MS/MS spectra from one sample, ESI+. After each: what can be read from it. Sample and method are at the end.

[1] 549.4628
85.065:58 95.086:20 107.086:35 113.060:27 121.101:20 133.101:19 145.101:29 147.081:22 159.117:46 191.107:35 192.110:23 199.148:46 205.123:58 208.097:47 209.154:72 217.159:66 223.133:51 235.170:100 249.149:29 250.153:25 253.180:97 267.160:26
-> Best ion formula, uncertain: C33H61N2O4+. This ion alone may not settle the call. Retention time: 11.5 min.
Fragment ions: m/z 267.160 C15H23O4+; m/z 253.180 C15H25O3+; m/z 249.149 C15H21O3+; m/z 235.170 C15H23O2+; m/z 223.133 C13H19O3+; m/z 217.159 C15H21O+; m/z 209.154 C13H21O2+; m/z 208.097 C11H14NO3+; m/z 205.123 C13H17O2+; m/z 199.148 C15H19+; m/z 191.107 C12H15O2+; m/z 159.117 C12H15+; m/z 147.081 C10H11O+; m/z 113.060 C6H9O2+; m/z 107.086 C8H11+; m/z 95.086 C7H11+; m/z 85.065 C5H9O+

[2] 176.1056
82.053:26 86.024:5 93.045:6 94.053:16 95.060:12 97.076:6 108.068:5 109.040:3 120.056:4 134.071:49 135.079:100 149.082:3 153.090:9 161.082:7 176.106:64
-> Low-mass fragments fit 161.082 C8H9N4+, 134.071 C7H8N3+. No confident formula. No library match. Retention time: 11.6 min.

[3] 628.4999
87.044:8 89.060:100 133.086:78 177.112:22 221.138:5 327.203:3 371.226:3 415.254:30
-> Tentatively CCCCCCCCCCCCCCOCCOCCOCCOCCOCCOCCOCCOCCOCCO or a related isomer (C32H66O10, [M+NH4]+). Retention time: 11.3 min.
Fragment ions: m/z 415.254 C18H39O10+; m/z 221.138 C10H21O5+; m/z 177.112 C8H17O4+; m/z 89.060 C4H9O2+; m/z 87.044 C4H7O2+
Ranked candidates for C32H66O10 [M+NH4]+: CCCCCCCCCCCCCCOCCOCCOCCOCCOCCOCCOCCOCCOCCO 0.65; not listed 0.35

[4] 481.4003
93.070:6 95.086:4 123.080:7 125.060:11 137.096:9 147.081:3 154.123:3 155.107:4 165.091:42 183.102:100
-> Best ion formula, uncertain: C28H53N2O4+. This ion alone may not settle the call. Retention time: 11.6 min.
Fragment ions: m/z 183.102 C10H15O3+; m/z 155.107 C9H15O2+; m/z 95.086 C7H11+; m/z 93.070 C7H9+

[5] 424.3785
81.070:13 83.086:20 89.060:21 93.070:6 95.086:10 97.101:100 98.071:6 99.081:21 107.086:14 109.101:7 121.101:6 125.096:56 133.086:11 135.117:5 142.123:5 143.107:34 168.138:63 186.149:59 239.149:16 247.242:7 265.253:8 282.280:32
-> C26H50NO3+; most likely C26H49NO3 as [M+H]+. No structure assigned. Retention time: 11.6 min.
Fragment ions: m/z 282.280 C18H36NO+; m/z 265.253 C18H33O+; m/z 247.242 C18H31+; m/z 186.149 C10H20NO2+; m/z 168.138 C10H18NO+; m/z 143.107 C8H15O2+; m/z 142.123 C8H16NO+; m/z 135.117 C10H15+; m/z 109.101 C8H13+; m/z 107.086 C8H11+; m/z 99.081 C6H11O+; m/z 97.101 C7H13+; m/z 95.086 C7H11+; m/z 93.070 C7H9+; m/z 83.086 C6H11+; m/z 81.070 C6H9+

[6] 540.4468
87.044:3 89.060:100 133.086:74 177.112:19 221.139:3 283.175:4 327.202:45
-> Tentatively CCCCCCCCCCCCCCOCCOCCOCCOCCOCCOCCOCCO or a related isomer (C28H58O8, [M+NH4]+). Likely class: Organooxygen compounds. Retention time: 11.3 min.
Fragment ions: m/z 327.202 C14H31O8+
Ranked candidates for C28H58O8 [M+NH4]+: CCCCCCCCCCCCCCOCCOCCOCCOCCOCCOCCOCCO 0.60; not listed 0.40

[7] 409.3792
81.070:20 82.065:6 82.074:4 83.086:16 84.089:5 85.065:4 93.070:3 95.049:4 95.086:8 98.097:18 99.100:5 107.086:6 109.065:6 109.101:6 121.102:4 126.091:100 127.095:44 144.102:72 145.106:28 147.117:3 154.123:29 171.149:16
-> C25H49N2O2+; most likely C25H48N2O2 as [M+H]+. No structure assigned. This scan alone may not settle the call. Retention time: 11.3 min.
Fragment ions: m/z 171.149 C9H19N2O+; m/z 154.123 C9H16NO+; m/z 144.102 C7H14NO2+; m/z 126.091 C7H12NO+; m/z 109.101 C8H13+; m/z 109.065 C7H9O+; m/z 107.086 C8H11+; m/z 98.097 C6H12N+; m/z 95.086 C7H11+; m/z 95.049 C6H7O+; m/z 83.086 C6H11+; m/z 82.065 C5H8N+; m/z 81.070 C6H9+

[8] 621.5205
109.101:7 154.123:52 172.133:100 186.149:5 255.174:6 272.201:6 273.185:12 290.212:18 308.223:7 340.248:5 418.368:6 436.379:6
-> Ranked ion formulas (unconfirmed): C37H69N2O5+ (score 0.78, explains 95%). Assuming C37H69N2O5+: fragments: 436.379 C27H50NO3+, 418.368 C27H48NO2+, 340.248 C19H34NO4+, 308.223 C18H30NO3+, 290.212 C18H28NO2+, 273.185 C18H25O2+, 272.201 C18H26NO+, 255.174 C18H23O+, 186.149 C10H20NO2+, 172.133 C9H18NO2+, 154.123 C9H16NO+, 109.101 C8H13+. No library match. Retention time: 11.6 min.

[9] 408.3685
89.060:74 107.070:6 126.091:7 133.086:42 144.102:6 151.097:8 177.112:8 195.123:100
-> Tentatively 2-[2-[2-(2-tetradecoxyethoxy)ethoxy]ethoxy]ethanol, CCCCCCCCCCCCCCOCCOCCOCCOCCO or a related isomer (C22H46O5, [M+NH4]+). Retention time: 11.4 min.
Fragment ions: m/z 195.123 C8H19O5+; m/z 151.097 C6H15O4+; m/z 107.070 C4H11O3+
Ranked candidates for C22H46O5 [M+NH4]+: 2-[2-[2-(2-tetradecoxyethoxy)ethoxy]ethoxy]ethanol, CCCCCCCCCCCCCCOCCOCCOCCOCCO 0.64; not listed 0.36

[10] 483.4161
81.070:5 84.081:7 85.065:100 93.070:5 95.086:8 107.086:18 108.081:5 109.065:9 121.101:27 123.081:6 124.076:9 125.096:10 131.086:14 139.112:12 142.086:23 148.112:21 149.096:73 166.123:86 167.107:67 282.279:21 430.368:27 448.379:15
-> C28H55N2O4+; most likely C28H51NO4 as [M+NH4]+. No structure assigned. Retention time: 11.3 min.
Fragment ions: m/z 448.379 C28H50NO3+ (loss of H2O + NH3); m/z 430.368 C28H48NO2+ (loss of 2 H2O + NH3); m/z 282.279 C18H36NO+; m/z 166.123 C10H16NO+; m/z 148.112 C10H14N+; m/z 142.086 C7H12NO2+; m/z 139.112 C9H15O+; m/z 131.086 C10H11+; m/z 124.076 C7H10NO+; m/z 109.065 C7H9O+; m/z 108.081 C7H10N+; m/z 107.086 C8H11+; m/z 95.086 C7H11+; m/z 93.070 C7H9+; m/z 85.065 C5H9O+; m/z 84.081 C5H10N+; m/z 81.070 C6H9+

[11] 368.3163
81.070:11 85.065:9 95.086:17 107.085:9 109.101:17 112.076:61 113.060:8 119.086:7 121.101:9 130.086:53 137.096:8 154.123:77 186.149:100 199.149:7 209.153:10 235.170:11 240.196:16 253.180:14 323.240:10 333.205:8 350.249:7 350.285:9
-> C22H42NO3+; most likely C22H41NO3 as [M+H]+. No structure assigned. Retention time: 11.2 min.
Fragment ions: m/z 253.180 C15H25O3+; m/z 240.196 C14H26NO2+; m/z 209.153 C13H21O2+; m/z 199.149 C15H19+; m/z 186.149 C10H20NO2+; m/z 154.123 C9H16NO+; m/z 130.086 C6H12NO2+; m/z 119.086 C9H11+; m/z 113.060 C6H9O2+; m/z 112.076 C6H10NO+; m/z 109.101 C8H13+; m/z 107.085 C8H11+; m/z 95.086 C7H11+; m/z 85.065 C5H9O+; m/z 81.070 C6H9+

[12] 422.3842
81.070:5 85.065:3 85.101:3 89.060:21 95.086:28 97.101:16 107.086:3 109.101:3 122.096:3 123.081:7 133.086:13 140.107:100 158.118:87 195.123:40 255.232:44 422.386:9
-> Best ion formula, uncertain: C23H52NO5+. Retention time: 11.1 min.
Fragment ions: m/z 422.386 C23H52NO5+ (precursor); m/z 195.123 C8H19O5+; m/z 158.118 C8H16NO2+; m/z 97.101 C7H13+; m/z 95.086 C7H11+; m/z 81.070 C6H9+

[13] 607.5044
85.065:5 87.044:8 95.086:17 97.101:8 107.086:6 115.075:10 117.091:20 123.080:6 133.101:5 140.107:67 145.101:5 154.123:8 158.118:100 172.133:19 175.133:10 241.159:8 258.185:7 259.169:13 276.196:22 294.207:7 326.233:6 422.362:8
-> Best ion formula, uncertain: C36H67N2O5+. This scan alone may not settle the call. Retention time: 11.5 min.
Fragment ions: m/z 422.362 C26H48NO3+; m/z 326.233 C18H32NO4+; m/z 294.207 C17H28NO3+; m/z 276.196 C17H26NO2+; m/z 259.169 C17H23O2+; m/z 258.185 C17H24NO+; m/z 241.159 C17H21O+; m/z 175.133 C9H19O3+; m/z 172.133 C9H18NO2+; m/z 158.118 C8H16NO2+; m/z 154.123 C9H16NO+; m/z 140.107 C8H14NO+; m/z 117.091 C6H13O2+; m/z 115.075 C6H11O2+; m/z 107.086 C8H11+; m/z 97.101 C7H13+; m/z 95.086 C7H11+; m/z 87.044 C4H7O2+; m/z 85.065 C5H9O+

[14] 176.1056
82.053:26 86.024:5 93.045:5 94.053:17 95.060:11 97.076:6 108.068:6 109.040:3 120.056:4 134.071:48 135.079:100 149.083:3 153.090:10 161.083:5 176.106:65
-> Low-mass fragments fit 134.071 C7H8N3+. No confident formula. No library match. Retention time: 11.2 min.

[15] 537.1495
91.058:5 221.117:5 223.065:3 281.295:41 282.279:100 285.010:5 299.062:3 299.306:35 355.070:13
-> Reads as siloxane background ion. This scan alone may not settle the call. Retention time: 11.3 min.

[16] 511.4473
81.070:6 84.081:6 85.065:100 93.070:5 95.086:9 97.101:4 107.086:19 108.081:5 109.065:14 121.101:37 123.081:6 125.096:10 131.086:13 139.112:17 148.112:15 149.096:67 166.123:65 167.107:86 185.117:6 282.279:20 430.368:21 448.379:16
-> Best ion formula, uncertain: C30H59N2O4+. Retention time: 11.3 min.
Fragment ions: m/z 448.379 C28H50NO3+ (loss of C2H9NO); m/z 430.368 C28H48NO2+ (loss of C2H11NO2); m/z 282.279 C18H36NO+; m/z 185.117 C10H17O3+; m/z 166.123 C10H16NO+; m/z 148.112 C10H14N+; m/z 139.112 C9H15O+; m/z 131.086 C10H11+; m/z 109.065 C7H9O+; m/z 108.081 C7H10N+; m/z 107.086 C8H11+; m/z 97.101 C7H13+; m/z 95.086 C7H11+; m/z 93.070 C7H9+; m/z 85.065 C5H9O+; m/z 84.081 C5H10N+; m/z 81.070 C6H9+

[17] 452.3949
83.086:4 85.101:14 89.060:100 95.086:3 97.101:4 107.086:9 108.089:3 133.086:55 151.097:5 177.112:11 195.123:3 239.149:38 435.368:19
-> Tentatively CCCCCCCCCCCCCCOCCOCCOCCOCCOCCO or a related isomer (C24H50O6, [M+NH4]+). Likely class: Organooxygen compounds. Retention time: 11.4 min.
Fragment ions: m/z 435.368 C24H51O6+ (loss of NH3); m/z 239.149 C10H23O6+; m/z 151.097 C6H15O4+; m/z 107.086 C8H11+; m/z 97.101 C7H13+; m/z 85.101 C6H13+
Ranked candidates for C24H50O6 [M+NH4]+: CCCCCCCCCCCCCCOCCOCCOCCOCCOCCO 0.22; not listed 0.78

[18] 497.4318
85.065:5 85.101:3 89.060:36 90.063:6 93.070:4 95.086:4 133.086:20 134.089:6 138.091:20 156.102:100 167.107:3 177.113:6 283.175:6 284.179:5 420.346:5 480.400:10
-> Best ion formula, uncertain: C29H57N2O4+. Retention time: 11.4 min.
Fragment ions: m/z 156.102 C8H14NO2+; m/z 138.091 C8H12NO+; m/z 95.086 C7H11+; m/z 93.070 C7H9+; m/z 85.065 C5H9O+

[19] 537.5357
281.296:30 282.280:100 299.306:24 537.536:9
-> [M+H]+ of C34H68N2O2; probably N-[2-(hexadecanoylamino)ethyl]hexadecanamide, CCCCCCCCCCCCCCCC(=O)NCCNC(=O)CCCCCCCCCCCCCCC or a near isomer. Retention time: 11.2 min.
Fragment ions: m/z 537.536 C34H69N2O2+ (precursor); m/z 299.306 C18H39N2O+; m/z 282.280 C18H36NO+; m/z 281.296 C18H37N2+
Ranked candidates for C34H68N2O2 [M+H]+: N-[2-(hexadecanoylamino)ethyl]hexadecanamide, CCCCCCCCCCCCCCCC(=O)NCCNC(=O)CCCCCCCCCCCCCCC 0.73; 2-hexyl-N-[2-(2-hexyldecanoylamino)ethyl]decanamide, CCCCCCCCC(CCCCCC)C(=O)NCCNC(=O)C(CCCCCC)CCCCCCCC 0.04; not listed 0.23

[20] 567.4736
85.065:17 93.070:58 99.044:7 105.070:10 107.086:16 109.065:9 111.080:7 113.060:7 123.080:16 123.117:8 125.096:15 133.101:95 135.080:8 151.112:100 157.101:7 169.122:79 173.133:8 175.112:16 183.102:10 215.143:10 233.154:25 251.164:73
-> Low-mass fragments fit 173.133 C13H17+, 169.122 C10H17O2+, 157.101 C12H13+, 151.112 C10H15O+, 123.117 C9H15+, 113.060 C6H9O2+, 111.080 C7H11O+, 109.065 C7H9O+, 107.086 C8H11+, 105.070 C8H9+, 99.044 C5H7O2+, 93.070 C7H9+, 85.065 C5H9O+. No confident formula. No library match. Retention time: 11.6 min.

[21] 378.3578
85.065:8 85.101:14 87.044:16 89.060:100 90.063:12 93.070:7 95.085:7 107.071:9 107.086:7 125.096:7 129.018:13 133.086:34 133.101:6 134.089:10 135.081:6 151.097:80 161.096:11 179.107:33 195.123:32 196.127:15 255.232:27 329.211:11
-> C21H48NO4+; most likely C21H44O4 as [M+NH4]+. No structure assigned. Retention time: 11.1 min.
Fragment ions: m/z 151.097 C6H15O4+; m/z 107.086 C8H11+; m/z 107.071 C4H11O3+; m/z 95.085 C7H11+; m/z 93.070 C7H9+; m/z 87.044 C4H7O2+; m/z 85.101 C6H13+; m/z 85.065 C5H9O+
Ranked candidates for C21H44O4 [M+NH4]+: 2-[2-(2-pentadecoxyethoxy)ethoxy]ethanol, CCCCCCCCCCCCCCCOCCOCCOCCO 0.51; not listed 0.49

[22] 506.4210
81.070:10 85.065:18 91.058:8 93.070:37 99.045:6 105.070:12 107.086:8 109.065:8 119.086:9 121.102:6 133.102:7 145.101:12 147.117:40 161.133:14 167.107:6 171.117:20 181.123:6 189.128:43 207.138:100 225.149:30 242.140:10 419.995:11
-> Best ion formula, uncertain: C31H56NO4+. Retention time: 11.6 min.
Fragment ions: m/z 242.140 C12H20NO4+; m/z 225.149 C13H21O3+; m/z 207.138 C13H19O2+; m/z 189.128 C13H17O+; m/z 181.123 C11H17O2+; m/z 171.117 C13H15+; m/z 161.133 C12H17+; m/z 147.117 C11H15+; m/z 119.086 C9H11+; m/z 109.065 C7H9O+; m/z 107.086 C8H11+; m/z 105.070 C8H9+; m/z 99.045 C5H7O2+; m/z 93.070 C7H9+; m/z 85.065 C5H9O+; m/z 81.070 C6H9+

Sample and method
Source given for the study: environmental samples
Instrument: Q Exactive
Study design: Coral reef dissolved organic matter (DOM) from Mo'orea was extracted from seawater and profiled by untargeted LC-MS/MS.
Material: seawater DOM (PPL extract)
Method: Q Exactive LC-MS/MS, PPL extract
Setting: coral reef, Mo'orea
Study: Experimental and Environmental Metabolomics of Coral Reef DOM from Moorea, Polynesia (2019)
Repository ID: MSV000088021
